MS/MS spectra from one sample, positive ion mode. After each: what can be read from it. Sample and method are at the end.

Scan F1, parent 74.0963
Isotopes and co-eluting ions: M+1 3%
46.0651 11 C2H8N+ (loss of C2H4)
47.5219 1
57.0698 2 C4H9+ (loss of NH3)
65.6132 1
74.0964 100 precursor
Annotation: Ion formula C4H12N+; adduct and structure open. Likely class: Organonitrogen compounds. May be an in-source fragment. RT 2.8 min. CE 50.

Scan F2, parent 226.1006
120.0999 26
168.0601 35 C9H12OS+•
211.0773 100 C9H13N3OS+•
226.1013 39 precursor
Annotation: Best ion formula, uncertain: C10H16N3OS+. RT 2.8 min. CE 50.
Chance of each structure for C10H15N3OS [M+H]+: 4-(2-methyl-6-methylsulfanylpyrimidin-4-yl)morpholine, CSc1cc(N2CCOCC2)nc(C)n1, p=0.10 | not listed, p=0.90

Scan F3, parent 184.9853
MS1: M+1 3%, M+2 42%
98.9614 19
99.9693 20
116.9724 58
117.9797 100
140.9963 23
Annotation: Reads as inorganic or metal-containing ion. RT 2.8 min. CE 50.

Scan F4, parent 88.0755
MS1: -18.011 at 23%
43.0177 14 C2H3O+ (loss of C2H7N)
57.8542 15
70.0652 43 C4H8N+ (loss of H2O)
88.0757 100 precursor
Annotation: C4H10NO+; most likely C4H9NO as [M+H]+. No structure assigned. RT 2.8 min. CE 50.
Chance of each structure for C4H9NO [M+H]+: Dimethylacetamide, CC(=O)N(C)C, p=0.24 | 3-aminobutan-2-one, CC(=O)C(C)N, p=0.07 | pyrrolidin-3-ol, OC1CCNC1, p=0.04 | 2-(1-Aziridinyl)ethanol, OCCN1CC1, p=0.03 | not listed, p=0.62

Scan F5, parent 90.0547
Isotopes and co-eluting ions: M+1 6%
44.0495 100 C2H6N+ (loss of CH2O2)
64.3952 9
72.0808 28
Annotation: [M+H]+ of C3H7NO2; best candidate, uncertain: Alanine, CC(N)C(=O)O. Likely class: Carboxylic acids and derivatives. RT 2.8 min. CE 50.
Chance of each structure for C3H7NO2 [M+H]+: Alanine, CC(N)C(=O)O, p=0.51 | Sarcosine, CNCC(=O)O, p=0.13 | not listed, p=0.36

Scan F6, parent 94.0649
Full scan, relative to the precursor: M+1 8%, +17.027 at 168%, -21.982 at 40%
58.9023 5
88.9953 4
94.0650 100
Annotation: Ion formula C6H8N+; adduct and structure open. A better scan would help confirm this. RT 2.8 min. CE 50.

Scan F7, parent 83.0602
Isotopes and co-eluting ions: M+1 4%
42.0338 100 C2H4N+ (loss of C2H3N)
54.7003 3
83.0602 17 precursor
Annotation: Ion formula C4H7N2+; adduct and structure open. A better scan would help confirm this. RT 2.8 min. CE 50.

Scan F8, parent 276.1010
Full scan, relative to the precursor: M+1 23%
59.0728 80
208.8923 64
232.1093 75
244.0751 100 C9H14N3O3S+ (loss of CH4O)
Annotation: Best ion formula, uncertain: C10H18N3O4S+. A better scan would help confirm this. RT 2.8 min. CE 50.

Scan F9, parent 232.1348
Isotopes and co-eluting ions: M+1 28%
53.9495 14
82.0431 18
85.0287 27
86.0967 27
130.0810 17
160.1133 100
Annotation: No annotation. RT 2.8 min. CE 50.

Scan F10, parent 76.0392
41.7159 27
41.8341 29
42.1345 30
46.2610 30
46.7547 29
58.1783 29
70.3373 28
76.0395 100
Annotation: Best ion formula, uncertain: C2H6NO2+. A better scan would help confirm this. Some main peaks are unassigned, so the spectrum may be mixed. RT 2.8 min. CE 50.

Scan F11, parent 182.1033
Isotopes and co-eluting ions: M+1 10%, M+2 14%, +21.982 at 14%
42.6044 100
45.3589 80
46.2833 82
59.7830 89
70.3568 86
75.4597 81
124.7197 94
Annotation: Best ion formula, uncertain: C7H12N5O+. A better scan would help confirm this. Some main peaks are unassigned, so the spectrum may be mixed. RT 2.8 min. CE 50.

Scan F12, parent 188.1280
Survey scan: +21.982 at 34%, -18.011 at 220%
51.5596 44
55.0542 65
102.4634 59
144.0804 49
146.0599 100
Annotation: Best ion formula, uncertain: C9H18NO3+. Some main peaks are unassigned, so the spectrum may be mixed. RT 2.8 min. CE 50.

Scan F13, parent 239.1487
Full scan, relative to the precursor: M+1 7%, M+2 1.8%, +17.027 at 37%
58.2043 12
80.1571 11
89.0597 100 C4H9O2+
133.0862 17 C6H13O3+
200.9131 10
Annotation: [M+H]+ of C10H22O6; best candidate, uncertain: pentaethylene glycol, OCCOCCOCCOCCOCCO. RT 2.8 min. CE 50.
Chance of each structure for C10H22O6 [M+H]+: pentaethylene glycol, OCCOCCOCCOCCOCCO, p=0.52 | not listed, p=0.48

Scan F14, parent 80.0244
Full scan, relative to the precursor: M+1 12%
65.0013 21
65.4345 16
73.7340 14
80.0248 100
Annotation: Ion formula C2H7OS+; adduct and structure open. The selected precursor is its M+1 isotope peak. RT 2.8 min. CE 50.

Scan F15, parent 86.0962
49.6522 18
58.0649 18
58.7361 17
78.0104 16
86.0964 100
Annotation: Ion formula C5H12N+; adduct and structure open. A better scan would help confirm this. RT 2.8 min. CE 50.

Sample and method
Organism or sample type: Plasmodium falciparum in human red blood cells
Acquired on: Thermo Orbitrap Exploris 240
Time: 8 h
Health: infected
Dose: 41 µM
Strain: PfD7-GFP
Material: red blood cells
This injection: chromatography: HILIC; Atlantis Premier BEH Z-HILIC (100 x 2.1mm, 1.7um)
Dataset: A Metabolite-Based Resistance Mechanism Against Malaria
